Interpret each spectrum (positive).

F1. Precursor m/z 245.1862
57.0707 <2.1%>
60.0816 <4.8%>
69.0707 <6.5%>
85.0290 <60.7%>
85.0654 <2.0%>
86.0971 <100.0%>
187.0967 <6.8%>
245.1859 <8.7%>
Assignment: Tentatively Leucylleucine, CC(C)CC(N)C(=O)NC(CC(C)C)C(=O)O or a related isomer (C12H24N2O3, [M+H]+). Class: Carboxylic acids and derivatives. RT = 4.9 min.
Structure candidates for C12H24N2O3 [M+H]+, most likely first: 0.54 Leucylleucine, CC(C)CC(N)C(=O)NC(CC(C)C)C(=O)O; 0.05 H-Leu-Ile-OH, CCC(C)C(NC(=O)C(N)CC(C)C)C(=O)O; 0.04 H-Ile-Leu-OH, CCC(C)C(N)C(=O)NC(CC(C)C)C(=O)O; 0.03 Isoleucylisoleucine, CCC(C)C(N)C(=O)NC(C(=O)O)C(C)CC; 0.34 none of these
Peak assignments: 60.0816 = C3H10N+; 69.0707 = C5H9+; 85.0290 = C4H5O2+; 86.0971 = C5H12N+; 245.1859 = C12H25N2O3+ precursor

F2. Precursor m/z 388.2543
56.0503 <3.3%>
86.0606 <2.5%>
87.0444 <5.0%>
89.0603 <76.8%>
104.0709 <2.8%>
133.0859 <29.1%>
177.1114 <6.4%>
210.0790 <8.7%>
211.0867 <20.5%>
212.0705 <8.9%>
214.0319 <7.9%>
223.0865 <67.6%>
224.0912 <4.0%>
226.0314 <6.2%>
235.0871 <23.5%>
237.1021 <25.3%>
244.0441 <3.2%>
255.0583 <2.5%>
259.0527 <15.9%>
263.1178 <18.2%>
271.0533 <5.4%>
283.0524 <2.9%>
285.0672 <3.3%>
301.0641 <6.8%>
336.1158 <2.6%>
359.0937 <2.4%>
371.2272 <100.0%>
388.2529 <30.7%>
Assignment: Tentative composition C16H38NO9+. RT = 5.0 min

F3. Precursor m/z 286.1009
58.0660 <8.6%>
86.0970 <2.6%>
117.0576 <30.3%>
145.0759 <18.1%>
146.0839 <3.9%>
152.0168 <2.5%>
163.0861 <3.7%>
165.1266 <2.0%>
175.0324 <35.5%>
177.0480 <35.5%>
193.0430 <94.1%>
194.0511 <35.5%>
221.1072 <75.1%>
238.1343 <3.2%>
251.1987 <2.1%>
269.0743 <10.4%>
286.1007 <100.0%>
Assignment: Tentative composition C15H16N3OS+. RT = 5.0 min.
Peak assignments: 58.0660 = C3H8N+; 117.0576 = C8H7N+•; 145.0759 = C9H9N2+; 175.0324 = C9H7N2S+; 177.0480 = C9H9N2S+; 193.0430 = C9H9N2OS+ loss of C6H7N; 194.0511 = C9H10N2OS+•; 221.1072 = C15H13N2+ loss of H3NOS; 286.1007 = C15H16N3OS+ precursor

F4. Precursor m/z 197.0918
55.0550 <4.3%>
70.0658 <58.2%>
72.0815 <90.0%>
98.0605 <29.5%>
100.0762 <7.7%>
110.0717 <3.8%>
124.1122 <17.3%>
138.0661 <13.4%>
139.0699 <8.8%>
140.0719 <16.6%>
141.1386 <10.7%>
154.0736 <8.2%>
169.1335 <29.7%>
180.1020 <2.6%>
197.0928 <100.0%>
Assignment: By mass alone: 100.0762 C5H10NO+, 98.0605 C5H8NO+, 72.0815 C4H10N+, 70.0658 C4H8N+. Often a marker: 70.0658 (proline immonium); isomers are possible. RT = 5.0 min

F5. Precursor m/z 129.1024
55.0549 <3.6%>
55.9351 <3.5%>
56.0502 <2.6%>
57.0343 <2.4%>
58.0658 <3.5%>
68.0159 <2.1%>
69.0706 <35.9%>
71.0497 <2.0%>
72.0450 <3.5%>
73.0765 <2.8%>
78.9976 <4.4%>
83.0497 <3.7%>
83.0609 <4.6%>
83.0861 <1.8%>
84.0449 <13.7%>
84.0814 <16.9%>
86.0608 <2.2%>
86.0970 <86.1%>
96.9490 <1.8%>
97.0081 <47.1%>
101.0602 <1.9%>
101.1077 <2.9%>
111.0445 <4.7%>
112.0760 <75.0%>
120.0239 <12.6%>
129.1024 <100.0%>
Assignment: C6H13N2O+; most likely C6H12N2O as [M+H]+. No structure assigned. RT = 5.0 min.
Structure candidates for C6H12N2O [M+H]+, most likely first: 0.11 5-isocyanatopentan-1-amine, NCCCCCN=C=O; 0.89 none of these
Peak assignments: 55.0549 = C4H7+ loss of C2H6N2O; 58.0658 = C3H8N+ loss of C3H5NO; 69.0706 = C5H9+ loss of CH4N2O; 72.0450 = C3H6NO+ loss of C3H7N; 83.0497 = C5H7O+ loss of CH6N2; 83.0609 = C4H7N2+ loss of C2H6O; 84.0449 = C4H6NO+ loss of C2H7N; 84.0814 = C5H10N+ loss of CH3NO; 86.0970 = C5H12N+ loss of HNCO; 112.0760 = C6H10NO+ loss of NH3; 129.1024 = C6H13N2O+ precursor

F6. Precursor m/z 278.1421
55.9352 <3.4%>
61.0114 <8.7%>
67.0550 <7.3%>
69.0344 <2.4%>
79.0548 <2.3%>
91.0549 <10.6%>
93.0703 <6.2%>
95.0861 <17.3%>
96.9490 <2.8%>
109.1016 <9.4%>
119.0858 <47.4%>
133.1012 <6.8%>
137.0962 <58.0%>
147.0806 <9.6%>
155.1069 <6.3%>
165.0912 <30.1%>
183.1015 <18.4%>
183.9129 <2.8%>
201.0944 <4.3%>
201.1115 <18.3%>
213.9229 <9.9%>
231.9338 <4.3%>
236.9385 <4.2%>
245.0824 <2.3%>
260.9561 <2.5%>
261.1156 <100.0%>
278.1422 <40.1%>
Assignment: C12H24NO4S+; most likely C12H20O4S as [M+NH4]+. No structure assigned. RT = 5.0 min.
Peak assignments: 61.0114 = C2H5S+; 67.0550 = C5H7+; 91.0549 = C7H7+; 93.0703 = C7H9+; 95.0861 = C7H11+; 109.1016 = C8H13+; 119.0858 = C9H11+; 133.1012 = C10H13+; 137.0962 = C9H13O+; 147.0806 = C10H11O+; 155.1069 = C9H15O2+; 165.0912 = C10H13O2+; 183.1015 = C10H15O3+ loss of C2H9NOS; 201.0944 = C10H17O2S+ loss of C2H7NO2; 278.1422 = C12H24NO4S+ precursor

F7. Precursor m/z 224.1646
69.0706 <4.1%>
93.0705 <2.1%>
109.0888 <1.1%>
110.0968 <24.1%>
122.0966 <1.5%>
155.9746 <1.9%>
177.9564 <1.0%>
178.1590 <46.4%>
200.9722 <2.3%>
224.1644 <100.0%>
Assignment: C13H22NO2+; most likely C13H21NO2 as [M+H]+. No structure assigned. Class: Carboxylic acids and derivatives. RT = 5.0 min.
Peak assignments: 69.0706 = C5H9+; 93.0705 = C7H9+; 110.0968 = C7H12N+; 178.1590 = C12H20N+ loss of CH2O2; 224.1644 = C13H22NO2+ precursor

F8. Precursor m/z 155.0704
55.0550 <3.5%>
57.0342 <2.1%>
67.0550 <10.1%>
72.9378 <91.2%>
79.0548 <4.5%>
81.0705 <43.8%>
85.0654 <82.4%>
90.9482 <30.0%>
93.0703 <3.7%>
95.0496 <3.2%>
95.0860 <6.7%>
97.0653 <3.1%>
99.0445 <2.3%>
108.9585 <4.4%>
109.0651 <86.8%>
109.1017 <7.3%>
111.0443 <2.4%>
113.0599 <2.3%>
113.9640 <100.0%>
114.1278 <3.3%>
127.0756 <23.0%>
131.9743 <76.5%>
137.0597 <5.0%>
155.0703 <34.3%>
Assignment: Ion formula C8H11O3+; adduct and structure open. Much of the strong signal is not assigned to this ion. RT = 5.1 min

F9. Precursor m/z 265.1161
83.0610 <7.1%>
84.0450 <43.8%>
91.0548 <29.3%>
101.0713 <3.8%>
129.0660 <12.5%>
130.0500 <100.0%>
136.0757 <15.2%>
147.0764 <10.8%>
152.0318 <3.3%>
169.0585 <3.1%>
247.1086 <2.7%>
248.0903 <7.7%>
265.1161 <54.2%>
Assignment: C11H18N2NaO4+; most likely C11H18N2O4 as [M+Na]+. No structure assigned. This ion alone may not settle the call. RT = 5.1 min.
Peak assignments: 83.0610 = C4H7N2+; 84.0450 = C4H6NO+; 91.0548 = C7H7+; 129.0660 = C5H9N2O2+; 130.0500 = C5H8NO3+; 136.0757 = C8H10NO+; 147.0764 = C5H11N2O3+; 248.0903 = C11H15NNaO4+ loss of NH3; 265.1161 = C11H18N2NaO4+ precursor

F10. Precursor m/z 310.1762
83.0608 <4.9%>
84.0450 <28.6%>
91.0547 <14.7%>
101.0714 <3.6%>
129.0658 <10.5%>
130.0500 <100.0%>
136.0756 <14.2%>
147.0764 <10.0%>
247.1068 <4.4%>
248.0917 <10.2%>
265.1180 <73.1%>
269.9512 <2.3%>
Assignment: C15H24N3O4+; most likely C15H20N2O4 as [M+NH4]+. No structure assigned. Class: Carboxylic acids and derivatives. RT = 5.1 min.
Structure candidates for C15H20N2O4 [M+NH4]+, most likely first: 0.14 Phenyl-butyryl-glutamine, NC(=O)CCC(NC(=O)CCCc1ccccc1)C(=O)O; 0.86 none of these
Peak assignments: 83.0608 = C4H7N2+; 84.0450 = C4H6NO+; 91.0547 = C7H7+; 129.0658 = C5H9N2O2+; 130.0500 = C5H8NO3+; 136.0756 = C8H10NO+; 147.0764 = C5H11N2O3+

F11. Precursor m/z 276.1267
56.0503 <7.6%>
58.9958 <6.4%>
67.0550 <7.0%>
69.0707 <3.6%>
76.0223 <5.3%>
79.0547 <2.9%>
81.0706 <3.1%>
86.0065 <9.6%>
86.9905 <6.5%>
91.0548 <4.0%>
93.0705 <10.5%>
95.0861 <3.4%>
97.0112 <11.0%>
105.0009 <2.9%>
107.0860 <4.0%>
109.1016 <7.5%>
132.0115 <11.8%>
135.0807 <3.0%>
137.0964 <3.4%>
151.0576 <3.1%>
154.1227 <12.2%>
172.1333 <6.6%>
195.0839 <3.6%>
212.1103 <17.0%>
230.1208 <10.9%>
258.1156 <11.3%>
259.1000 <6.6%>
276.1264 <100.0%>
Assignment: [M+H]+ of C12H21NO4S; best candidate, uncertain: 2-(7-carboxyheptyl)-1,3-thiazolidine-4-carboxylic acid, O=C(O)CCCCCCCC1NC(C(=O)O)CS1. Class: Carboxylic acids and derivatives. RT = 5.1 min.
Structure candidates for C12H21NO4S [M+H]+, most likely first: 0.68 2-(7-carboxyheptyl)-1,3-thiazolidine-4-carboxylic acid, O=C(O)CCCCCCCC1NC(C(=O)O)CS1; 0.32 none of these
Peak assignments: 56.0503 = C3H6N+; 58.9958 = C2H3S+; 67.0550 = C5H7+; 69.0707 = C5H9+; 76.0223 = C2H6NS+; 79.0547 = C6H7+; 81.0706 = C6H9+; 86.0065 = C3H4NS+; 86.9905 = C3H3OS+; 91.0548 = C7H7+; 93.0705 = C7H9+; 95.0861 = C7H11+; 97.0112 = C5H5S+; 105.0009 = C3H5O2S+; 107.0860 = C8H11+; 109.1016 = C8H13+; 132.0115 = C4H6NO2S+; 135.0807 = C9H11O+; 137.0964 = C9H13O+; 151.0576 = C9H11S+; 154.1227 = C9H16NO+; 172.1333 = C9H18NO2+; 195.0839 = C11H15OS+ loss of CH7NO3; 212.1103 = C11H18NOS+ loss of CH2O2 + H2O; 259.1000 = C12H19O4S+ loss of NH3; 276.1264 = C12H22NO4S+ precursor

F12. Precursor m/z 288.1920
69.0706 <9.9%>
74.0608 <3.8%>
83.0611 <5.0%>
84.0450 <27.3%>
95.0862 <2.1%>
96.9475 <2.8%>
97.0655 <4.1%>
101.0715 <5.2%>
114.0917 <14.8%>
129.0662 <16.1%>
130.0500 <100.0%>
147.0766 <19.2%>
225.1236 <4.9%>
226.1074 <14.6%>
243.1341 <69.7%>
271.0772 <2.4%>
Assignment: Precursor loses C2H7N to 243.1341. By mass alone: 147.0766 C5H11N2O3+, 130.0500 C5H8NO3+, 129.0662 C5H9N2O2+, 114.0917 C6H12NO+, 101.0715 C4H9N2O+, 84.0450 C4H6NO+, 69.0706 C5H9+. Often a marker: 84.0450 (glutamate or glutamine fragment); isomers are possible. RT = 5.1 min

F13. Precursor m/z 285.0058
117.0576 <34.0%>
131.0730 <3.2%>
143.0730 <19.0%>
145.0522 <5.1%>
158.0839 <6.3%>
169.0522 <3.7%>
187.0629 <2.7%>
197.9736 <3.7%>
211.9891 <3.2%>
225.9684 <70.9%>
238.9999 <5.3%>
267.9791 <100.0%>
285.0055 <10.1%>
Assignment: No annotation. RT = 5.2 min

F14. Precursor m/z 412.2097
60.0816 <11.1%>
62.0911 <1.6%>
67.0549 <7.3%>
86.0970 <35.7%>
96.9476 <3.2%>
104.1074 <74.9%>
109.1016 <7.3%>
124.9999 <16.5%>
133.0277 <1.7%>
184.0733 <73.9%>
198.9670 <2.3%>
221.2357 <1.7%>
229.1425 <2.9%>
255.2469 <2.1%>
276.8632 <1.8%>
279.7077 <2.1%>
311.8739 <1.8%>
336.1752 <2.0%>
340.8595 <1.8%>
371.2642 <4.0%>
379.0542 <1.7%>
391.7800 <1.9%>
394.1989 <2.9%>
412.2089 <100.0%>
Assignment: A weak lead: LPC 9:1;O, C17H34NO8P, [M+H]+. RT = 5.2 min.
Peak assignments: 60.0816 = C3H10N+; 67.0549 = C5H7+; 86.0970 = C5H12N+; 104.1074 = C5H14NO+; 109.1016 = C8H13+; 124.9999 = C2H6O4P+; 184.0733 = C5H15NO4P+; 412.2089 = C17H35NO8P+ precursor

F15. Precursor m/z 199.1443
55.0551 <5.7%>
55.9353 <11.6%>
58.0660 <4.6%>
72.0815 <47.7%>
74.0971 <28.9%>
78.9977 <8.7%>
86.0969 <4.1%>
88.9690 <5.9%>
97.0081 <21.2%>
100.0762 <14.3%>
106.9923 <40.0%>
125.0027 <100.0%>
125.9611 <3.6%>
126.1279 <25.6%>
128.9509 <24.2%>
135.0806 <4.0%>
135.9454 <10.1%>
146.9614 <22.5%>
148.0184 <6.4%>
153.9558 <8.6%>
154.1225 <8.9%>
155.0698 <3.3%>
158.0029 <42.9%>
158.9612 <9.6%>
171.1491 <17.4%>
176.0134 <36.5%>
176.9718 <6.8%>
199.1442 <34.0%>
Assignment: Tentative composition C10H19N2O2+. Much of the strong signal is not assigned to this ion. RT = 5.2 min

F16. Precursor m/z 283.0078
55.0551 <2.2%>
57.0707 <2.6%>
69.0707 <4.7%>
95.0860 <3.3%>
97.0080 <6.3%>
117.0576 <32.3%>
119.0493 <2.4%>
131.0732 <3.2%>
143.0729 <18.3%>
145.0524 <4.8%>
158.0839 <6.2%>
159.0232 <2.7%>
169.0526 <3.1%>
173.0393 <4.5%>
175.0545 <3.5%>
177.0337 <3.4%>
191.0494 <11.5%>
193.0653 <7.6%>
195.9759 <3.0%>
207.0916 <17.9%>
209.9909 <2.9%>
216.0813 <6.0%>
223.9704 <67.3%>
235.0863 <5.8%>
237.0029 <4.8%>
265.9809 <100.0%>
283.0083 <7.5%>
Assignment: Ion formula C11H12BrN2O2+; adduct and structure open. RT = 5.2 min

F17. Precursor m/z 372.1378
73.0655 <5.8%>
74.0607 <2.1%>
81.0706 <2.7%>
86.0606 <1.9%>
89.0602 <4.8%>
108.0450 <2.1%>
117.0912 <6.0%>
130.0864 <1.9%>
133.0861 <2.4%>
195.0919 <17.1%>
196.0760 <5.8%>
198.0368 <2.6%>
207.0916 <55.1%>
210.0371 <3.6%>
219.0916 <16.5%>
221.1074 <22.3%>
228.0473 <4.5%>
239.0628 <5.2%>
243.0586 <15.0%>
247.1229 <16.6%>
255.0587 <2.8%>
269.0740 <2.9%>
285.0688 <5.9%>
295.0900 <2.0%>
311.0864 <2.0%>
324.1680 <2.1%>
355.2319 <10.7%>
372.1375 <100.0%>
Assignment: C19H22N3O3S+; most likely C19H21N3O3S as [M+H]+. No structure assigned. RT = 5.3 min.
Structure candidates for C19H21N3O3S [M+H]+, most likely first: 0.22 O=S1c2ccccc2N=C(N2CC[N+]([O-])(CCO)CC2)c2ccccc21 (in silico); 0.78 none of these
Peak assignments: 73.0655 = C4H9O+; 81.0706 = C6H9+; 117.0912 = C6H13O2+; 195.0919 = C13H11N2+; 207.0916 = C14H11N2+; 210.0371 = C13H8NS+; 219.0916 = C15H11N2+; 221.1074 = C15H13N2+; 255.0587 = C14H11N2OS+; 372.1375 = C19H22N3O3S+ precursor

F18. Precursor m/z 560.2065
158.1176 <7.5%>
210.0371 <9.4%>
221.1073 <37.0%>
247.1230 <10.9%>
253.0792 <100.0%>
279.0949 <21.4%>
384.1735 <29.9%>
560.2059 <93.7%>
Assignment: C27H34N3O8S+; most likely C27H33N3O8S as [M+H]+. No structure assigned. RT = 5.3 min

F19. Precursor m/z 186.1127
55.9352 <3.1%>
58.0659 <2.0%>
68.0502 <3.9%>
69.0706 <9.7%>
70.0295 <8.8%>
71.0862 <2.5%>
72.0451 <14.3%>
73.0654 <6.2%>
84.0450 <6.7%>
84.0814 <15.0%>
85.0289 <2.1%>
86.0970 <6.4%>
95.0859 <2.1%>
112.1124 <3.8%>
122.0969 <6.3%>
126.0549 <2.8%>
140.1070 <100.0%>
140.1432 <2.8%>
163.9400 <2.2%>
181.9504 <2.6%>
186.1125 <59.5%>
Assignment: C9H16NO3+; most likely C9H15NO3 as [M+H]+. No structure assigned. Class: Carboxylic acids and derivatives. RT = 5.3 min.
Peak assignments: 69.0706 = C5H9+; 70.0295 = C3H4NO+; 72.0451 = C3H6NO+; 73.0654 = C4H9O+; 84.0450 = C4H6NO+; 84.0814 = C5H10N+; 86.0970 = C5H12N+; 122.0969 = C8H12N+ loss of CH2O2 + H2O; 140.1070 = C8H14NO+ loss of CH2O2; 186.1125 = C9H16NO3+ precursor

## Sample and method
Organism or sample type: Homo sapiens
Study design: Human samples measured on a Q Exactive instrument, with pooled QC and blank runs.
Sample metadata: method: Q Exactive
Study: data grenoble-08-06-2020-blabla
